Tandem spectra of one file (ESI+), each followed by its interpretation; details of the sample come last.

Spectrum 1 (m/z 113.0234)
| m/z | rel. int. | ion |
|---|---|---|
| 70.0291 | 7 |  |
| 71.9297 | 47 |  |
| 71.9406 | 23 |  |
| 72.9375 | 14 |  |
| 89.9509 | 6 |  |
| 90.9478 | 12 |  |
| 95.0129 | 100 | C5H3O2+ loss of H2O |
| 96.0081 | 5 |  |
| 108.9585 | 6 |  |
| 113.0235 | 47 | precursor |
Tentatively 2-Furoic acid, O=C(O)c1ccco1 or a related isomer (C5H4O3, [M+H]+). It comes off at 6.6 min.
Candidates for C5H4O3 [M+H]+, with the chance of each: 2-Furoic acid, O=C(O)c1ccco1 42%; 3-Furoic acid, O=C(O)c1ccoc1 3%; not listed 55%

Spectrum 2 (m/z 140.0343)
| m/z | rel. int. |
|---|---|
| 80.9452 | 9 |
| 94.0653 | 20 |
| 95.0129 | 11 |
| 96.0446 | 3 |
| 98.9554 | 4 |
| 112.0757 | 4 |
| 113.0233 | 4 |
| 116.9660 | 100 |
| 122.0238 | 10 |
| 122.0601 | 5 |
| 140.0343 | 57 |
Tentative composition C6H6NO3+. Some main peaks are unassigned, so the spectrum may be mixed. It comes off at 6.8 min.

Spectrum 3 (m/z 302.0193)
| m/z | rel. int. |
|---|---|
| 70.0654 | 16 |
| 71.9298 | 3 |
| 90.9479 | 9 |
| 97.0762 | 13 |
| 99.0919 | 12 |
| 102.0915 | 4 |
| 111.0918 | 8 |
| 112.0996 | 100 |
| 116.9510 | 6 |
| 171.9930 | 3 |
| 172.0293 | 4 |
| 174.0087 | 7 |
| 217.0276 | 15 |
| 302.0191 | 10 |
By mass alone: 99.0919 C5H11N2+, 97.0762 C5H9N2+, 70.0654 C4H8N+. Formula: undetermined. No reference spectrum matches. It comes off at 7.0 min.

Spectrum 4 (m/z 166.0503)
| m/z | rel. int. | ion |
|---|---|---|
| 95.0493 | 10 | C6H7O+ loss of C2HNO2 |
| 103.0546 | 1 |  |
| 107.0368 | 1 |  |
| 108.0445 | 2 | C6H6NO+ loss of C2H2O2 |
| 110.0603 | 11 | C6H8NO+ loss of C2O2 |
| 120.0811 | 17 |  |
| 122.0602 | 4 | C7H8NO+ loss of CO2 |
| 123.0443 | 3 | C7H7O2+ loss of HNCO |
| 124.0872 | 2 |  |
| 138.0552 | 5 | C7H8NO2+ loss of CO |
| 142.9675 | 6 |  |
| 151.0269 | 6 | C7H5NO3+• |
| 161.0125 | 3 |  |
| 166.0503 | 100 | precursor |
Likely formula C8H7NO3 ([M+H]+, ion C8H8NO3+). It comes off at 7.4 min.
Candidates for C8H7NO3 [M+H]+, with the chance of each: Coixol, COc1ccc2nc(O)oc2c1 45%; 5-methoxy-3H-1,3-benzoxazol-2-one, COc1ccc2oc(=O)[nH]c2c1 11%; not listed 44%

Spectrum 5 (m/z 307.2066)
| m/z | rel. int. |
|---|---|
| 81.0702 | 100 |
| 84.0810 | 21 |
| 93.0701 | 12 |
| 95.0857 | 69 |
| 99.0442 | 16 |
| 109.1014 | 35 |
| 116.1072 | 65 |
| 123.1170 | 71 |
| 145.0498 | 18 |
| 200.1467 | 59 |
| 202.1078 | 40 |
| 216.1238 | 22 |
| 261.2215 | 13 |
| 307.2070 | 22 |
By mass alone: 123.1170 C9H15+, 109.1014 C8H13+, 95.0857 C7H11+, 93.0701 C7H9+, 84.0810 C5H10N+, 81.0702 C6H9+. Formula: undetermined. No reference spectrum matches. It comes off at 7.9 min.

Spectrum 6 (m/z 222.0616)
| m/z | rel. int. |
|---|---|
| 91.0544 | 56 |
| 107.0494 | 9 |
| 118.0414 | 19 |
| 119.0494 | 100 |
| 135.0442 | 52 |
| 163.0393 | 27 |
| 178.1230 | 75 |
Tentative composition C8H8N5O3+. This scan alone may not settle the call. It comes off at 8.0 min.

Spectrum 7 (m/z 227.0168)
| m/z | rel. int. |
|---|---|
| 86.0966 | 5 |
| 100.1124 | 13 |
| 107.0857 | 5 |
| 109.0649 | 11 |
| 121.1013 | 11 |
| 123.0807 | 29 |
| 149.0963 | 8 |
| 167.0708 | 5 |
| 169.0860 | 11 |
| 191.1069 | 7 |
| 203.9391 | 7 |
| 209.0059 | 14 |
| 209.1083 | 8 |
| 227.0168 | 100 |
Precursor loses H2O to 209.0059. Formula: undetermined. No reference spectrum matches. It comes off at 8.3 min.

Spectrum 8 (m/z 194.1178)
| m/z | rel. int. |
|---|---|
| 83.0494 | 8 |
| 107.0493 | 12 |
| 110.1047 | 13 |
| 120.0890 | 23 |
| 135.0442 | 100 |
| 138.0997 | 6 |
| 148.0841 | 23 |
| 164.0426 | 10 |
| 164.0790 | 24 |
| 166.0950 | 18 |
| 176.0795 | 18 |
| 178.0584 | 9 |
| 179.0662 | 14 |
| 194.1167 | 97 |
Composition C11H16NO2+; not identified further. It comes off at 8.4 min.

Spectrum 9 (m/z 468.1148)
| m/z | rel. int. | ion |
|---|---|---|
| 144.0813 | 5 | C10H10N+ |
| 170.0604 | 6 | C11H8NO+ |
| 172.0758 | 10 | C11H10NO+ |
| 174.0912 | 6 | C11H12NO+ |
| 175.0393 | 44 | C10H7O3+ |
| 188.0706 | 6 | C11H10NO2+ |
| 198.0553 | 34 | C12H8NO2+ |
| 200.0707 | 6 | C12H10NO2+ |
| 216.0660 | 8 | C12H10NO3+ |
| 244.0607 | 58 | C13H10NO4+ |
| 262.0711 | 31 | C13H12NO5+ |
| 288.0504 | 20 | C14H10NO6+ loss of C6H12O6 |
| 306.0605 | 100 | C14H12NO7+ loss of C6H10O5 |
| 468.1138 | 57 | precursor |
Tentative composition C20H22NO12+. It comes off at 8.4 min.

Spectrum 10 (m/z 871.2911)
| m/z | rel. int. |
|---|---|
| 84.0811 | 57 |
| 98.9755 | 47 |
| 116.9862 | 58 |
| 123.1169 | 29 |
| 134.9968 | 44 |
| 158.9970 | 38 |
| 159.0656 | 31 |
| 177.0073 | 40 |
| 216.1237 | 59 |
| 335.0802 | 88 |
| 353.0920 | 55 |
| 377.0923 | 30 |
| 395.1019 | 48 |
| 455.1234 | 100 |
By mass alone: 123.1169 C9H15+, 84.0811 C5H10N+. Formula: undetermined. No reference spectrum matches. It comes off at 8.5 min.

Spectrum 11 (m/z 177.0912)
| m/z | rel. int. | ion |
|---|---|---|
| 89.0388 | 23 | C7H5+ loss of C4H8O2 |
| 91.0545 | 21 | C7H7+ loss of C4H6O2 |
| 93.0701 | 10 | C7H9+ loss of C4H4O2 |
| 105.0701 | 11 | C8H9+ loss of C3H4O2 |
| 117.0337 | 57 | C8H5O+ loss of C3H8O |
| 121.0651 | 15 | C8H9O+ loss of C3H4O |
| 121.1013 | 11 | C9H13+ loss of C2O2 |
| 131.0858 | 38 | C10H11+ loss of CH2O2 |
| 135.0805 | 18 | C9H11O+ loss of C2H2O |
| 145.0287 | 100 |  |
| 149.0601 | 26 | C9H9O2+ loss of C2H4 |
| 149.0965 | 27 | C10H13O+ loss of CO |
| 159.0808 | 22 | C11H11O+ loss of H2O |
| 177.0912 | 87 | precursor |
Composition C11H13O2+; not identified further. It comes off at 8.5 min.

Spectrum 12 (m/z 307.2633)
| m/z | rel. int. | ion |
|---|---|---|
| 79.0546 | 16 | C6H7+ |
| 81.0702 | 100 | C6H9+ |
| 93.0702 | 20 | C7H9+ |
| 95.0857 | 85 | C7H11+ |
| 107.0855 | 17 | C8H11+ |
| 109.1014 | 52 | C8H13+ loss of C12H22O2 |
| 121.1014 | 14 | C9H13+ loss of C11H22O2 |
| 123.1170 | 36 | C9H15+ loss of C11H20O2 |
| 145.1013 | 10 | C11H13+ loss of C9H22O2 |
| 149.1328 | 11 | C11H17+ loss of C9H18O2 |
| 186.0225 | 13 |  |
| 243.2113 | 14 | C18H27+ loss of C2H8O2 |
| 261.2219 | 19 | C18H29O+ loss of C2H6O |
| 307.2628 | 22 | precursor |
Likely formula C20H34O2 ([M+H]+, ion C20H35O2+). It comes off at 8.7 min.

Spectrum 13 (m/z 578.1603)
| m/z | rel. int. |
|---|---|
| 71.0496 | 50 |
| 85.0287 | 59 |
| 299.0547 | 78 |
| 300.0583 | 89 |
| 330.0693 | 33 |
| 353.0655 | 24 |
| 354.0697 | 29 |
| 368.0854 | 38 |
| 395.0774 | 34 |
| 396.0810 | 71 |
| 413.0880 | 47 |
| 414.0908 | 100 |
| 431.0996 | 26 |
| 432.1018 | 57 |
Precursor loses C6H10O4 to 432.1018. By mass alone: 85.0287 C4H5O2+, 71.0496 C4H7O+. Formula: undetermined. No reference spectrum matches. It comes off at 8.7 min.

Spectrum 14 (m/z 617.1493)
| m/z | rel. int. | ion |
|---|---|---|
| 71.0495 | 2 | C4H7O+ |
| 102.0914 | 6 |  |
| 308.0281 | 3 |  |
| 321.0380 | 14 |  |
| 333.0370 | 9 | C17H10NaO6+ |
| 349.0335 | 8 | C17H10NaO7+ |
| 351.0502 | 7 |  |
| 379.0445 | 6 | C18H12NaO8+ |
| 381.0589 | 10 |  |
| 435.0699 | 10 | C21H16NaO9+ loss of C6H14O6 |
| 453.0803 | 37 | C21H18NaO10+ loss of C6H12O5 |
| 471.0894 | 9 | C21H20NaO11+ loss of C6H10O4 |
| 599.1360 | 11 | C27H28NaO14+ loss of H2O |
| 617.1492 | 100 | precursor |
Likely 2''-O-rhamnosylisoorietin, CC1OC(OC2C(c3c(O)cc4oc(-c5ccc(O)c(O)c5)cc(=O)c4c3O)OC(CO)C(O)C2O)C(O)C(O)C1O or a close isomer (C27H30O15, [M+Na]+). It comes off at 8.7 min.
Candidates for C27H30O15 [M+Na]+, with the chance of each: 2''-O-rhamnosylisoorietin, CC1OC(OC2C(c3c(O)cc4oc(-c5ccc(O)c(O)c5)cc(=O)c4c3O)OC(CO)C(O)C2O)C(O)C(O)C1O 31%; Orientin 2''-O-rhamnoside, CC1OC(OC2C(c3c(O)cc(O)c4c(=O)cc(-c5ccc(O)c(O)c5)oc34)OC(CO)C(O)C2O)C(O)C(O)C1O 4%; not listed 65%

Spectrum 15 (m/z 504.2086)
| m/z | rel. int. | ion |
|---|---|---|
| 81.0339 | 17 | C5H5O+ |
| 85.0286 | 86 | C4H5O2+ |
| 87.0080 | 39 | C3H3O3+ |
| 97.0287 | 39 | C5H5O2+ |
| 99.0442 | 13 | C5H7O2+ |
| 105.0185 | 100 | C3H5O4+ |
| 109.0286 | 40 | C6H5O2+ |
| 123.0808 | 22 | C8H11O+ |
| 127.0392 | 88 | C6H7O3+ |
| 145.0499 | 28 | C6H9O4+ |
| 167.0706 | 18 | C9H11O3+ |
| 175.1122 | 15 | C12H15O+ |
| 221.1179 | 43 | C13H17O3+ |
| 231.0503 | 28 | C9H11O7+ |
Likely formula C22H30O12 ([M+NH4]+, ion C22H34NO12+). This ion alone may not settle the call. It comes off at 9.0 min.

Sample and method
Source given for the study: Solanum lycopersicum
Acquired on: Q Exactive
Preparation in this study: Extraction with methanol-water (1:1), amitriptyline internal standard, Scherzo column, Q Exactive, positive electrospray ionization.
Sample metadata: method: Scherzo column, positive ESI, Q Exactive; extract: methanol-water (1:1); material: soil
Dataset: Tomato Endophyte Positive Mode
Tags: Tomato, Endophyte
